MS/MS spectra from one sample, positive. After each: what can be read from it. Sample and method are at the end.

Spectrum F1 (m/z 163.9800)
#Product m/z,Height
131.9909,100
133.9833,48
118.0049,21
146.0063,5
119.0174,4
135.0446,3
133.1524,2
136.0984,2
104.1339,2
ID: Probably not a sample metabolite as such: chromium adduct ion, CrC5H6NO2+. A better scan would help confirm this. It comes off at 60 s.

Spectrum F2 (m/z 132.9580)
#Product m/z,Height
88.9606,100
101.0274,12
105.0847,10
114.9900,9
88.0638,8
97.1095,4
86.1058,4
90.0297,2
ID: Reads as inorganic or metal-containing ion. A better scan would help confirm this. It comes off at 60 s.

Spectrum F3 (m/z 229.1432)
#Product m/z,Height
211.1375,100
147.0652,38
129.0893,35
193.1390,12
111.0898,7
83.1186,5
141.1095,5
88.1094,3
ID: Tentative composition C12H21O4+. A better scan would help confirm this. Some main peaks are unassigned, so the spectrum may be mixed. It comes off at 60 s.

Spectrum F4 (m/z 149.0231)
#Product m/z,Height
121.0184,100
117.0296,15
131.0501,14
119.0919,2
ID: Tentative composition C8H5O3+. A better scan would help confirm this. Some main peaks are unassigned, so the spectrum may be mixed. It comes off at 60 s.

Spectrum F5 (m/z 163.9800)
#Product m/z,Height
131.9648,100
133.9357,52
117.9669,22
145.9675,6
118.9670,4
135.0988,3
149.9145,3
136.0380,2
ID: Reads as inorganic or metal-containing ion. A better scan would help confirm this. It comes off at 61 s.

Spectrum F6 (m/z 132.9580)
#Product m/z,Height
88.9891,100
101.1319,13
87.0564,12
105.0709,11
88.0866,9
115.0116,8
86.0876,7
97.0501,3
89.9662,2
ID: Reads as inorganic or metal-containing ion. A better scan would help confirm this. It comes off at 61 s.

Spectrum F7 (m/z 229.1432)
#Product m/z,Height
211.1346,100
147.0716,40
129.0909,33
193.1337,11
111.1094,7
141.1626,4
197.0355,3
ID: Tentative composition C12H21O4+. A better scan would help confirm this. It comes off at 61 s.
Peak formulas, by exact mass: 211.1346 = C12H19O3+ (loss of H2O) | 141.1626 = C10H21+ (loss of C2O4) | 129.0909 = C7H13O2+

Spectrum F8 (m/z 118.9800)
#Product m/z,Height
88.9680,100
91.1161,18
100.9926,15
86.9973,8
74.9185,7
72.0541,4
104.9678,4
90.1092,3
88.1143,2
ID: Reads as inorganic or metal-containing ion. A better scan would help confirm this. It comes off at 61 s.

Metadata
Acquired on: LTQ Orbitrap Velos (Thermo Scientific)
Run type: pooled QC
Study: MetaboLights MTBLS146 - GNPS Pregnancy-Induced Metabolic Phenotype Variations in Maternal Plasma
